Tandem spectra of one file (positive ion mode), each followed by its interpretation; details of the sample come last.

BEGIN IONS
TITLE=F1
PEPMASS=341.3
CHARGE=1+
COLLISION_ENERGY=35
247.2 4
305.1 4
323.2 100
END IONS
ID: Best ion formula, uncertain: C23H33O2+. This spectrum alone may not be enough to confirm it. Eluted at 5356 s.

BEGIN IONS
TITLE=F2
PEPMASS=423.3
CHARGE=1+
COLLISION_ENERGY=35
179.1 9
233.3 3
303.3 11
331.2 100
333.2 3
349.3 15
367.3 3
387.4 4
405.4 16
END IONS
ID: Best ion formula, uncertain: C25H43O5+. This spectrum alone may not be enough to confirm it. Eluted at 5364 s.

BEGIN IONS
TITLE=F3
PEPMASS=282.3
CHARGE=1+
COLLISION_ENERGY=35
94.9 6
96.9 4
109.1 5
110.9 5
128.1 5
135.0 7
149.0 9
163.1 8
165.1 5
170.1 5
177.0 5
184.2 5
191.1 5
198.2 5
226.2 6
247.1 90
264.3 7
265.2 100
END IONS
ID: Best ion formula, uncertain: C18H36NO+. This spectrum alone may not be enough to confirm it. Eluted at 5374 s.

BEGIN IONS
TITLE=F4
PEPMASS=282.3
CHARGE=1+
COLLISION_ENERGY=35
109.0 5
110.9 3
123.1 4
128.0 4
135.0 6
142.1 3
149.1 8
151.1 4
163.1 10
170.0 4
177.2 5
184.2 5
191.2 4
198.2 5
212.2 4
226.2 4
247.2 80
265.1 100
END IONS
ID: Best ion formula, uncertain: C18H36NO+. This spectrum alone may not be enough to confirm it. Eluted at 5378 s.

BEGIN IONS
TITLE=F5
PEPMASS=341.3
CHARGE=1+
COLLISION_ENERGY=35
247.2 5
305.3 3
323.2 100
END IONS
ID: Best ion formula, uncertain: C23H33O2+. This spectrum alone may not be enough to confirm it. Eluted at 5378 s.

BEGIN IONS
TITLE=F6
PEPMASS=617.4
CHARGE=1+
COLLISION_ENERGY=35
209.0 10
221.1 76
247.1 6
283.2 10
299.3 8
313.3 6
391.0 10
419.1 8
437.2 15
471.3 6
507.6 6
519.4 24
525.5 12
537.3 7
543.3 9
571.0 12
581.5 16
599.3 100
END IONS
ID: Best ion formula, uncertain: C40H57O5+. This spectrum alone may not be enough to confirm it. Eluted at 5382 s.

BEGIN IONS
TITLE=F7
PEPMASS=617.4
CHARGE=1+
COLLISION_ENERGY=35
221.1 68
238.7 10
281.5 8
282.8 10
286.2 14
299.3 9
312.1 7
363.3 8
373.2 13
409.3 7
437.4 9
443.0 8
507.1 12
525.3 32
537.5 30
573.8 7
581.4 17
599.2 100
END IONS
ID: Best ion formula, uncertain: C40H57O5+. This spectrum alone may not be enough to confirm it. Eluted at 5389 s.

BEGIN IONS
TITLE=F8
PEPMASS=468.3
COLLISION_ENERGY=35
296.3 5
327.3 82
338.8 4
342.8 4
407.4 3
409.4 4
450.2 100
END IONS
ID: Best ion formula, uncertain: C22H47NO7P+. This spectrum alone may not be enough to confirm it. Eluted at 5393 s.

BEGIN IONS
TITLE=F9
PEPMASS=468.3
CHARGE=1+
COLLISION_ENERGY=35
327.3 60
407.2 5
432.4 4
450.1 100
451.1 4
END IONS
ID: Best ion formula, uncertain: C22H47NO7P+. This spectrum alone may not be enough to confirm it. Eluted at 5397 s.

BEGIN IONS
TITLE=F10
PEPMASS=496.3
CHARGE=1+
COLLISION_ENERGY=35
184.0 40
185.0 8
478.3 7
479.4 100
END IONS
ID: Best ion formula, uncertain: C24H51NO7P+. This spectrum alone may not be enough to confirm it. Eluted at 5397 s.

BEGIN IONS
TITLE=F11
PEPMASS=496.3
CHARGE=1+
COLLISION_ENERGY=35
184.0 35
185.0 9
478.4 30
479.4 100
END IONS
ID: Best ion formula, uncertain: C24H51NO7P+. This spectrum alone may not be enough to confirm it. Eluted at 5401 s.

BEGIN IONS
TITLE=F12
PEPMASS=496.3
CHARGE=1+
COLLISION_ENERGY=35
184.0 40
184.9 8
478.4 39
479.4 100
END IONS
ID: Best ion formula, uncertain: C24H51NO7P+. This spectrum alone may not be enough to confirm it. Eluted at 5404 s.

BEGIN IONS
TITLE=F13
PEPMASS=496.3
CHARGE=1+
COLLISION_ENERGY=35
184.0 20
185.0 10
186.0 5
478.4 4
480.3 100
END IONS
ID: Best ion formula, uncertain: C24H51NO7P+. This spectrum alone may not be enough to confirm it. Eluted at 5408 s.

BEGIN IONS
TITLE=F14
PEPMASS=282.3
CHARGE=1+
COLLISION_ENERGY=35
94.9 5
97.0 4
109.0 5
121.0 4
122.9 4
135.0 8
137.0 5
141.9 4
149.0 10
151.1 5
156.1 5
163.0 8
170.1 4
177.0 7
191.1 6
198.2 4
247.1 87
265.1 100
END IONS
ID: Best ion formula, uncertain: C18H36NO+. This spectrum alone may not be enough to confirm it. Eluted at 5408 s.

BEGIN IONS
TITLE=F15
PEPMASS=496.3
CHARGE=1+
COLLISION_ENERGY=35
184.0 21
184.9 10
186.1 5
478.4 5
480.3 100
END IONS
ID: Best ion formula, uncertain: C24H51NO7P+. This spectrum alone may not be enough to confirm it. Confidence 0.84. Eluted at 5412 s.

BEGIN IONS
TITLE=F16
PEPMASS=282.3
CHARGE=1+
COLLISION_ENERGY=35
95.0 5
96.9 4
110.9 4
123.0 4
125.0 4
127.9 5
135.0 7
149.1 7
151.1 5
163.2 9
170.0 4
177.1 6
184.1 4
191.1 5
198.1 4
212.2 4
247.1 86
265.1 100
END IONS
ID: Best ion formula, uncertain: C18H36NO+. This spectrum alone may not be enough to confirm it. Eluted at 5413 s.

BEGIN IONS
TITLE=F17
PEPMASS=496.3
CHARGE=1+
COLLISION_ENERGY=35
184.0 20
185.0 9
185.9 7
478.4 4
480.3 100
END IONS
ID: Best ion formula, uncertain: C24H51NO7P+. This spectrum alone may not be enough to confirm it. Eluted at 5417 s.

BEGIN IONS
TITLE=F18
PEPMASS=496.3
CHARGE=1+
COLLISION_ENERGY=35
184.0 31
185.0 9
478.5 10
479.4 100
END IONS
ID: Best ion formula, uncertain: C24H51NO7P+. This spectrum alone may not be enough to confirm it. Eluted at 5428 s.

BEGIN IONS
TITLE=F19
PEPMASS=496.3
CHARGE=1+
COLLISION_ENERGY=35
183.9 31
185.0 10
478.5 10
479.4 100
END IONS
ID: Best ion formula, uncertain: C24H51NO7P+. This spectrum alone may not be enough to confirm it. Eluted at 5438 s.

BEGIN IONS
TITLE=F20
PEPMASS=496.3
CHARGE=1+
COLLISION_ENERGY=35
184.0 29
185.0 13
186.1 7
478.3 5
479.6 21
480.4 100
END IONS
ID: Best ion formula, uncertain: C24H51NO7P+. This spectrum alone may not be enough to confirm it. Eluted at 5438 s.

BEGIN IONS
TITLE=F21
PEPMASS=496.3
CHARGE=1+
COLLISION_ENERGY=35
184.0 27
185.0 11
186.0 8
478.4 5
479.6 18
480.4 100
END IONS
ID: Best ion formula, uncertain: C24H51NO7P+. This spectrum alone may not be enough to confirm it. Eluted at 5441 s.

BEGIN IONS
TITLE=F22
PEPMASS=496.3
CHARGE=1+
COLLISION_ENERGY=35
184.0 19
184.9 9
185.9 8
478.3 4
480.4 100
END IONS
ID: Best ion formula, uncertain: C24H51NO7P+. This spectrum alone may not be enough to confirm it. Eluted at 5446 s.

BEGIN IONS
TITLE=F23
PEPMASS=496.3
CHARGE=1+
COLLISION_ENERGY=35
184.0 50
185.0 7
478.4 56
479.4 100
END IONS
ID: Best ion formula, uncertain: C24H51NO7P+. This spectrum alone may not be enough to confirm it. Eluted at 5466 s.

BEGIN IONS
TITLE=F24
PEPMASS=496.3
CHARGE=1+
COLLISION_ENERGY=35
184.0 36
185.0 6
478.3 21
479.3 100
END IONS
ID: Best ion formula, uncertain: C24H51NO7P+. This spectrum alone may not be enough to confirm it. Eluted at 5471 s.

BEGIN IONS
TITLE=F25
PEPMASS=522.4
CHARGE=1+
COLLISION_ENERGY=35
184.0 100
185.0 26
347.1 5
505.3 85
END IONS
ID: Best ion formula, uncertain: C26H53NO7P+. This spectrum alone may not be enough to confirm it. Eluted at 5471 s.

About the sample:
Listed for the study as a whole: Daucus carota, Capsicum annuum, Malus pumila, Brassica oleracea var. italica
Mass spectrometer: LTQ-FT (Thermo Fisher Scientific)
Sample metadata: isolate: KDRI2022_SE62_KP013; organism: Spinacia oleracea; tissue: shoot
Dataset: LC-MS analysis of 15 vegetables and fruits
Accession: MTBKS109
